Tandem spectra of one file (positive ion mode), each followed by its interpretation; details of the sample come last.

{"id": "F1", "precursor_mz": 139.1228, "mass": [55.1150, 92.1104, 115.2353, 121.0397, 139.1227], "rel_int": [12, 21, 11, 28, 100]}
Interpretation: Composition C8H15N2+; not identified further. This scan alone may not settle the call. The spectrum may be mixed. RT = 3.2 min Collision energy 50.

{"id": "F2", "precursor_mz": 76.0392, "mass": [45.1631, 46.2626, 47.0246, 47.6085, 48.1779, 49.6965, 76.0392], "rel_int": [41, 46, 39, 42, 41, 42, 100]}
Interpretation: Best ion formula, uncertain: C2H6NO2+. This scan alone may not settle the call. Some main peaks are unassigned, so the spectrum may be mixed. RT = 3.2 min Collision energy 50.

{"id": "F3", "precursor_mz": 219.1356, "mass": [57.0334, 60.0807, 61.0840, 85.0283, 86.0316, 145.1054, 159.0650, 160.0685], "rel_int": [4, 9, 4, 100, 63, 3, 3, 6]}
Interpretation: Low-mass fragments fit 85.0283 C4H5O2+, 60.0807 C3H10N+. Commonly read as 85.0283 (the acylcarnitine marker), though other structures fit. The spectrum may be mixed. RT = 3.2 min Collision energy 50.

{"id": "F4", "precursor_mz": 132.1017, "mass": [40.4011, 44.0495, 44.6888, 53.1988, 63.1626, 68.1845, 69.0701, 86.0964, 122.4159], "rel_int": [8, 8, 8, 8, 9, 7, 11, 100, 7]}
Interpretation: [M+H]+ of C6H13NO2; probably Leucine, CC(C)CC(N)C(=O)O or a near isomer. (p = 0.82). RT = 3.2 min Collision energy 50.
Ranked candidates for C6H13NO2 [M+H]+: Leucine, CC(C)CC(N)C(=O)O 82% | other 18%
Assigned peaks: 44.0495 = C2H6N+ (C4H8O2 lost) | 69.0701 = C5H9+ (CH5NO2 lost) | 86.0964 = C5H12N+ (CH2O2 lost)

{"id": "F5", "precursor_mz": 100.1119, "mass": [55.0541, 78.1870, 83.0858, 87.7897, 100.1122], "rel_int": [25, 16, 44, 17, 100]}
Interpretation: Composition C6H14N+; not identified further. (p = 1.00). RT = 3.2 min Collision energy 50.
Assigned peaks: 55.0541 = C4H7+ (C2H7N lost) | 83.0858 = C6H11+ (NH3 lost) | 100.1122 = C6H14N+ (precursor)

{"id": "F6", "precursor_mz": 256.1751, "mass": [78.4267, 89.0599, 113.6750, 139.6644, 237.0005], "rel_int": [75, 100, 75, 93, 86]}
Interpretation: Composition C10H26NO6+; not identified further. This ion alone may not settle the call. Some main peaks are unassigned, so the spectrum may be mixed. RT = 3.2 min Collision energy 50.

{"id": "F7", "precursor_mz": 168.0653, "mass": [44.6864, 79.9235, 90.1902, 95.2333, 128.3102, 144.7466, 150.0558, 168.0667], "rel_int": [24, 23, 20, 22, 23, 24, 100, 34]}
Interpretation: Composition C8H10NO3+; not identified further. This scan alone may not settle the call. Some main peaks are unassigned, so the spectrum may be mixed. RT = 3.2 min Collision energy 50.

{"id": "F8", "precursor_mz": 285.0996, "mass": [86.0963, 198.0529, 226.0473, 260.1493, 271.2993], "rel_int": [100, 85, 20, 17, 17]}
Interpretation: Composition C14H18KN2O2+; not identified further. This ion alone may not settle the call. Some main peaks are unassigned, so the spectrum may be mixed. The spectrum may be mixed. RT = 3.2 min Collision energy 50.

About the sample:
Species: Homo sapiens (uninfected)
Acquired on: Thermo Orbitrap Exploris 240
This injection: dose: 41 µM; health: uninfected; time: 12 h; material: red blood cells; chromatography: HILIC; Atlantis Premier BEH Z-HILIC (100 x 2.1mm, 1.7um)
Dataset: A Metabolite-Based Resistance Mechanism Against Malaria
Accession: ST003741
